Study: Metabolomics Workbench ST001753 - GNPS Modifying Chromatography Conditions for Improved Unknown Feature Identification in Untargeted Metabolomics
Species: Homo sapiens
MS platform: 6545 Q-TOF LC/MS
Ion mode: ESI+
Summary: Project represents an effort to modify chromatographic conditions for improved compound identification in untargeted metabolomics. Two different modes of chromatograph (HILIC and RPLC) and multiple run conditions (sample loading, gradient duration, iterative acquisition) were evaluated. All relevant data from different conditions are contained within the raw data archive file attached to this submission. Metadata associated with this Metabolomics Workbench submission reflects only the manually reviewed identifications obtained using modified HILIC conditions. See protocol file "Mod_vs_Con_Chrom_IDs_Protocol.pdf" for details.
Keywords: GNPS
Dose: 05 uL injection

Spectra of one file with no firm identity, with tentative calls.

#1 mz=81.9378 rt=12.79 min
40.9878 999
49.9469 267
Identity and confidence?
Likely inorganic or metal-containing ion. A better scan would help confirm this. Confidence 0.78.

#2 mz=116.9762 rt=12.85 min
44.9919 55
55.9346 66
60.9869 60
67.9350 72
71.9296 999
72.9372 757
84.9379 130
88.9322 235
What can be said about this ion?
Likely inorganic or metal-containing ion. Confidence 0.80.

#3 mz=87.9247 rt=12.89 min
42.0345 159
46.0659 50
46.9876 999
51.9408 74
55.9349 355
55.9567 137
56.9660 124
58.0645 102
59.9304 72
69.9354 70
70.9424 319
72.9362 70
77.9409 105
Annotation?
Likely inorganic or metal-containing ion. Confidence 0.80.

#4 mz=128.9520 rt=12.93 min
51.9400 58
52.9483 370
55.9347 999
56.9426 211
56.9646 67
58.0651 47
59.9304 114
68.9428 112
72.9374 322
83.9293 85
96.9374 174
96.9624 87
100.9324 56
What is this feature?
Likely inorganic or metal-containing ion. Confidence 0.80.

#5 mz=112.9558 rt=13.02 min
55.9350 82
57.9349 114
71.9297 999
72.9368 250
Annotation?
Likely inorganic or metal-containing ion. Confidence 0.80.

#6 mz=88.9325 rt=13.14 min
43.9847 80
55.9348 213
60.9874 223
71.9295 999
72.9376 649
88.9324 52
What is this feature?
Likely inorganic or metal-containing ion. Confidence 0.80.

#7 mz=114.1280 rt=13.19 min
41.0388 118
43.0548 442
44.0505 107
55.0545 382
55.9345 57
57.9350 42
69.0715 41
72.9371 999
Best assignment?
Composition C7H16N+; not identified further.

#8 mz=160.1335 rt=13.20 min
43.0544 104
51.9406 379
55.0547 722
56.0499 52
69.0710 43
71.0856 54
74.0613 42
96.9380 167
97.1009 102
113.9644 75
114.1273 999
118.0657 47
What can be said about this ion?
Tentative composition C8H18NO2+. The call may need more than this one scan. Confidence 0.78.
Assigned peaks: 43.0544 C3H7+ (C5H11NO2 lost); 55.0547 C4H7+ (C4H11NO2 lost); 56.0499 C3H6N+ (C5H12O2 lost); 71.0856 C5H11+ (C3H7NO2 lost); 97.1009 C7H13+ (CH5NO2 lost); 114.1273 C7H16N+ (CH2O2 lost)

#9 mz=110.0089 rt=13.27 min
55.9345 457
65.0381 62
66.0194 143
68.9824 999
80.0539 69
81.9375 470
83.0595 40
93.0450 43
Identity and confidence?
Likely inorganic or metal-containing ion. Confidence 0.80.

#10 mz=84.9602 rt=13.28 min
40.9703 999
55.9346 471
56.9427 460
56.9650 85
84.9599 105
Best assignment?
Likely inorganic or metal-containing ion. Confidence 0.80.

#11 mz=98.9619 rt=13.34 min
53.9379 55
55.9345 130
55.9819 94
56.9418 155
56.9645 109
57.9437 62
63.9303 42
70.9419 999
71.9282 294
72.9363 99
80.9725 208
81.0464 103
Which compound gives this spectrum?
Likely inorganic or metal-containing ion. Confidence 0.80.

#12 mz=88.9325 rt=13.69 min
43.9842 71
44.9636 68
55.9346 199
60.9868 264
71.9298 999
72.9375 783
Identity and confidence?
Likely inorganic or metal-containing ion. Confidence 0.80.

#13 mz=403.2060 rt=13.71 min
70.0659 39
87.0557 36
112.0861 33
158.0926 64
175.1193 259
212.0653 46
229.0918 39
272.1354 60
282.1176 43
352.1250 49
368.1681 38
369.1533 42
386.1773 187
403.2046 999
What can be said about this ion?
[M+H]+ of C14H26N8O6; a weak lead is Asn-Asn-Arg, NC(=O)CC(N)C(=O)NC(CC(N)=O)C(=O)NC(CCCN=C(N)N)C(=O)O or something close to it. Likely class: Polypeptides. Confidence 0.59.
Assigned peaks: 70.0659 C4H8N+; 87.0557 C3H7N2O+; 112.0861 C5H10N3+; 158.0926 C6H12N3O2+; 175.1193 C6H15N4O2+; 212.0653 C6H8N6O3+•; 272.1354 C10H18N5O4+ (C4H9N3O2 lost); 282.1176 C9H14N8O3+•; 368.1681 C14H22N7O5+ (H2O + NH3 lost); 386.1773 C14H24N7O6+ (NH3 lost); 403.2046 C14H27N8O6+ precursor
Possible structures for C14H26N8O6 [M+H]+ (probability): 0.59 Asn-Asn-Arg, NC(=O)CC(N)C(=O)NC(CC(N)=O)C(=O)NC(CCCN=C(N)N)C(=O)O; 0.41 none of these

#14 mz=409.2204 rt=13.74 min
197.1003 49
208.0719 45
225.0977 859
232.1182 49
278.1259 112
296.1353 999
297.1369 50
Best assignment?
Tentative composition C18H29N6O5+. Confidence 0.54.
Assigned peaks: 208.0719 C9H10N3O3+; 225.0977 C9H13N4O3+ (C9H16N2O2 lost); 278.1259 C14H18N2O4+•; 296.1353 C12H18N5O4+ (C6H11NO lost)

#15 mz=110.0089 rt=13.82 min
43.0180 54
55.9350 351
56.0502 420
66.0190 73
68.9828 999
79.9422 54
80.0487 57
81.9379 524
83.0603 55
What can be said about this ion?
Likely inorganic or metal-containing ion. Confidence 0.80.

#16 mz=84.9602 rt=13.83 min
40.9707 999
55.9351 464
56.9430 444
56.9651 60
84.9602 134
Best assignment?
Likely inorganic or metal-containing ion. Confidence 0.80.

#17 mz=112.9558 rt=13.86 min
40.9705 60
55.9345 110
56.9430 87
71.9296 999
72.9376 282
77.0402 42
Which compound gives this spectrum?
Likely inorganic or metal-containing ion. Confidence 0.80.

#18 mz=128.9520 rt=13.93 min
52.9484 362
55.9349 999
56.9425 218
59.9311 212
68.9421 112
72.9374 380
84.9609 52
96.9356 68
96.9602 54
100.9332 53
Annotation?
Likely inorganic or metal-containing ion. Confidence 0.80.

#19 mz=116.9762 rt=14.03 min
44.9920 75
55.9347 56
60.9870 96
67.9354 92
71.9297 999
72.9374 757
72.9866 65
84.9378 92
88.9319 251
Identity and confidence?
Likely inorganic or metal-containing ion. Confidence 0.80.

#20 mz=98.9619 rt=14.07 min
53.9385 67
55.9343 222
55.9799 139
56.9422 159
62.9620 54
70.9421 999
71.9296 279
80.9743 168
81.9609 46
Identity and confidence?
Likely inorganic or metal-containing ion. Confidence 0.80.

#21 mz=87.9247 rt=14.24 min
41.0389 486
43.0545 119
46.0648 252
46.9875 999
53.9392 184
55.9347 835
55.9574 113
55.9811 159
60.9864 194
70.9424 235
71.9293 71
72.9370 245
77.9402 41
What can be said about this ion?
Likely inorganic or metal-containing ion. Confidence 0.80.

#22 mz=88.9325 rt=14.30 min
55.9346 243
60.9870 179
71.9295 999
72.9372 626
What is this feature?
Likely inorganic or metal-containing ion. Confidence 0.80.

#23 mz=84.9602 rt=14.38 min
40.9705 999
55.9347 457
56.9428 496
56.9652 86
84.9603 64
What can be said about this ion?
Likely inorganic or metal-containing ion. Confidence 0.80.

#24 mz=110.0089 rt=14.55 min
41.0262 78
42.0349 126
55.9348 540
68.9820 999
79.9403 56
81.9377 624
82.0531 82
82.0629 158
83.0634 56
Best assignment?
Likely inorganic or metal-containing ion. Confidence 0.80.

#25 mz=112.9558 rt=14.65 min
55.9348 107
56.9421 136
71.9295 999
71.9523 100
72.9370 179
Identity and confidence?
Likely inorganic or metal-containing ion. Confidence 0.80.

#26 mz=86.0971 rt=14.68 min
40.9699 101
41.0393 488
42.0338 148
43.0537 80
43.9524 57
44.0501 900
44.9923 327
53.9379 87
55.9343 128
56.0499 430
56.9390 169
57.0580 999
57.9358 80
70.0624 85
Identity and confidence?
Neutral losses: C3H6 to 44.0501, C2H7N to 41.0393. Fragments with one fitting formula: 56.0499 C3H6N+, 43.0537 C3H7+, 42.0338 C2H4N+. Formula: undetermined. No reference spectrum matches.

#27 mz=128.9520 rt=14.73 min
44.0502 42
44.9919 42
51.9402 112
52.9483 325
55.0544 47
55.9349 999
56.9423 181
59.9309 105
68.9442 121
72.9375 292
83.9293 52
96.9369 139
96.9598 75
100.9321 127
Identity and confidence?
Likely inorganic or metal-containing ion. Confidence 0.80.

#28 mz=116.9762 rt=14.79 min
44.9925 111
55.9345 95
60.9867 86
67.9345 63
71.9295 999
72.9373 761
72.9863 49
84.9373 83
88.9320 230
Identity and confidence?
Likely inorganic or metal-containing ion. Confidence 0.80.

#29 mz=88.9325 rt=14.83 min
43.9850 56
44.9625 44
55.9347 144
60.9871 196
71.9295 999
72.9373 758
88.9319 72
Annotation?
Likely inorganic or metal-containing ion. Confidence 0.80.
